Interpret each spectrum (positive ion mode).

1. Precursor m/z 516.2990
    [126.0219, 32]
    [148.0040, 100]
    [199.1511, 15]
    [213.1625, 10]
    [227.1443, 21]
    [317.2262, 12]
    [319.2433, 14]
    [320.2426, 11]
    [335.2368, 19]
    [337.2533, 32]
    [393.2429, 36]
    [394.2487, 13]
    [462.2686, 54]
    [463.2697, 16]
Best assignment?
Likely Taurocholic acid, CC(CCC(=O)NCCS(=O)(=O)O)C1CCC2C3C(O)CC4CC(O)CCC4(C)C3CC(O)C12C or a close isomer (C26H45NO7S, [M+H]+). Class: Steroids and steroid derivatives. Estimated probability 0.90. It comes off at 4.1 min.
Chance of each structure for C26H45NO7S [M+H]+: CC(CCC(=O)NCCS(=O)(=O)O)C1CCC2C3(O)CCC4CC(O)CCC4(C)C3CC(O)C12C 6%; Taurocholic acid, CC(CCC(=O)NCCS(=O)(=O)O)C1CCC2C3C(O)CC4CC(O)CCC4(C)C3CC(O)C12C 5%; other 89%
Peak assignments: 126.0219: C2H8NO3S+; 199.1511: C12H23S+; 227.1443: C16H19O+; 317.2262: C24H29+; 319.2433: C24H31+; 335.2368: C24H31O+; 337.2533: C24H33O+; 462.2686: C26H40NO4S+ loss of 3 H2O

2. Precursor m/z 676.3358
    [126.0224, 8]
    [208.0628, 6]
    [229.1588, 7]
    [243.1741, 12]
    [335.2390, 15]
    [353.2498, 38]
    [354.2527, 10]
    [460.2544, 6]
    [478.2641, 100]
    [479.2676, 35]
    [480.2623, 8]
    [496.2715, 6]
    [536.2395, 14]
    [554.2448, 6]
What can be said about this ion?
Ion C32H54NO12S+, likely [M+H]+ of C32H53NO12S; structure open. Class: Steroids and steroid derivatives. Estimated probability 0.90. It comes off at 4.2 min.
Chance of each structure for C32H53NO12S [M+H]+: CC(CCC(=O)NCCS(=O)(=O)O)C1CCC2C3C(O)CC4CC(=O)CCC4(C)C3CC(OC3OC(CO)C(O)C(O)C3O)C12C (in silico) 7%; CC(CCC(=O)NCCS(=O)(=O)O)C1CCC2C3C(OC4OC(CO)C(O)C(O)C4O)CC4CC(=O)CCC4(C)C3CC(O)C12C (in silico) 3%; other 90%
Peak assignments: 126.0224: C2H8NO3S+; 229.1588: C16H21O+; 243.1741: C17H23O+; 335.2390: C24H31O+; 353.2498: C24H33O2+; 460.2544: C22H38NO9+; 496.2715: C29H38NO6+

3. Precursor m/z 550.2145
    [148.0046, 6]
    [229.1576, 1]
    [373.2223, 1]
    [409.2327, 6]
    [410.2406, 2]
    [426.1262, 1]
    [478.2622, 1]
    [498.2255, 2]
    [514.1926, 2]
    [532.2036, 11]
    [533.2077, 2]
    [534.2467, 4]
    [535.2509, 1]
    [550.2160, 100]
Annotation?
Mass differences fit H2O to 532.2036, 2 H2O to 514.1926. No confident formula. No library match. It comes off at 4.2 min.

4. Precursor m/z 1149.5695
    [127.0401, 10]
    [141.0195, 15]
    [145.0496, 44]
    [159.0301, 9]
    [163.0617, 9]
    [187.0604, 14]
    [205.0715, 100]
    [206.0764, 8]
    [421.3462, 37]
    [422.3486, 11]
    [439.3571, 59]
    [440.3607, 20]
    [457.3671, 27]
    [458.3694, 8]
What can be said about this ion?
Tentatively CC(=O)OC1C(OC2OC(C)C(O)C(O)C2O)C(C)(C)CC2C3=CCC4C5(C)CCC(OC6OC(C(=O)O)C(O)C(OC7OC(CO)C(O)C7O)C6OC6OC(CO)C(O)C(O)C6O)C(C)(C)C5CCC4(C)C3(C)CC(O)C21CO or a related isomer (C55H88O25, [M+H]+). Estimated probability 0.51. It comes off at 4.2 min.
Peak assignments: 127.0401: C6H7O3+; 141.0195: C6H5O4+; 145.0496: C6H9O4+; 159.0301: C6H7O5+; 187.0604: C8H11O5+; 205.0715: C8H13O6+; 421.3462: C30H45O+; 439.3571: C30H47O2+; 457.3671: C30H49O3+

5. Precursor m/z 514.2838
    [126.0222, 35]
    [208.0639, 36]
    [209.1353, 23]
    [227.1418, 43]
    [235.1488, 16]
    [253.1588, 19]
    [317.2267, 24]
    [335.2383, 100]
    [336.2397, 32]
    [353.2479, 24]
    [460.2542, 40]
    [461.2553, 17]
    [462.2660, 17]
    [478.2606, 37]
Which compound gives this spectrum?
[M+H]+ of C26H43NO7S; best candidate, uncertain: 7-oxo-taurodeoxycholate, CC(CCC(=O)NCCS(=O)(=O)O)C1CCC2C3C(=O)CC4CC(O)CCC4(C)C3CC(O)C12C. Class: Steroids and steroid derivatives. Estimated probability 0.52. It comes off at 4.3 min.
Chance of each structure for C26H43NO7S [M+H]+: 7-oxo-taurodeoxycholate, CC(CCC(=O)NCCS(=O)(=O)O)C1CCC2C3C(=O)CC4CC(O)CCC4(C)C3CC(O)C12C 52%; other 48%
Peak assignments: 126.0222: C2H8NO3S+; 208.0639: C7H14NO4S+; 235.1488: C18H19+; 253.1588: C18H21O+; 317.2267: C24H29+; 335.2383: C24H31O+; 353.2479: C24H33O2+; 460.2542: C26H38NO4S+ loss of 3 H2O

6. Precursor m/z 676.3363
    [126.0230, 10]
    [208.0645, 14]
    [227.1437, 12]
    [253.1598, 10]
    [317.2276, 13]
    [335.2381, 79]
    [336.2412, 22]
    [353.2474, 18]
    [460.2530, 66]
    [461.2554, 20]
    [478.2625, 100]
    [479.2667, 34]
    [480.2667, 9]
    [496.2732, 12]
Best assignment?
Ion C32H54NO12S+, likely [M+H]+ of C32H53NO12S; structure open. Estimated probability 0.83. It comes off at 4.3 min.
Peak assignments: 126.0230: C2H8NO3S+; 208.0645: C7H14NO4S+; 227.1437: C16H19O+; 253.1598: C18H21O+; 317.2276: C24H29+; 335.2381: C24H31O+; 353.2474: C24H33O2+; 496.2732: C26H42NO6S+

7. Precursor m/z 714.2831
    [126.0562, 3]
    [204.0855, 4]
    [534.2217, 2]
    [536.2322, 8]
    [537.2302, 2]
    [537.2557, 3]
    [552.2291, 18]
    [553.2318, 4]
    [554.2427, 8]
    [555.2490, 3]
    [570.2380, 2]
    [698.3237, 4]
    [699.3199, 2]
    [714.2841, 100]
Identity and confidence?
Mass differences fit C6H10O5 to 552.2291, C6H12O6 to 534.2217. Fragments with one fitting formula: 126.0562 C6H8NO2+. No confident formula. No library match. It comes off at 4.3 min.

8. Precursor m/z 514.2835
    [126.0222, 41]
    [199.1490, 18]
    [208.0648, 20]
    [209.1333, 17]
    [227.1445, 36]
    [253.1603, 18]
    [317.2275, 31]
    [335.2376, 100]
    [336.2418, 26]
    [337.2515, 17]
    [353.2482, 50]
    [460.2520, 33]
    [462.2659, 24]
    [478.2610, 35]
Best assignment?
Likely 7-oxo-taurodeoxycholate, CC(CCC(=O)NCCS(=O)(=O)O)C1CCC2C3C(=O)CC4CC(O)CCC4(C)C3CC(O)C12C (C26H43NO7S, [M+H]+). Class: Steroids and steroid derivatives. Estimated probability 0.70. It comes off at 4.3 min.
Chance of each structure for C26H43NO7S [M+H]+: 7-oxo-taurodeoxycholate, CC(CCC(=O)NCCS(=O)(=O)O)C1CCC2C3C(=O)CC4CC(O)CCC4(C)C3CC(O)C12C 70%; other 30%
Peak assignments: 126.0222: C2H8NO3S+; 199.1490: C15H19+; 208.0648: C7H14NO4S+ (piece *C(C)CCC(=O)NCCS(=O)(=O)O); 209.1333: C16H17+; 227.1445: C16H19O+; 253.1603: C18H21O+; 317.2275: C24H29+; 335.2376: C24H31O+; 353.2482: C24H33O2+; 460.2520: C26H38NO4S+ loss of 3 H2O

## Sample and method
Organism: Acinonyx jubatus
Acquired on: maXis
Sample metadata: health: healthy; material: feces; treatment: Special Beef diet
Data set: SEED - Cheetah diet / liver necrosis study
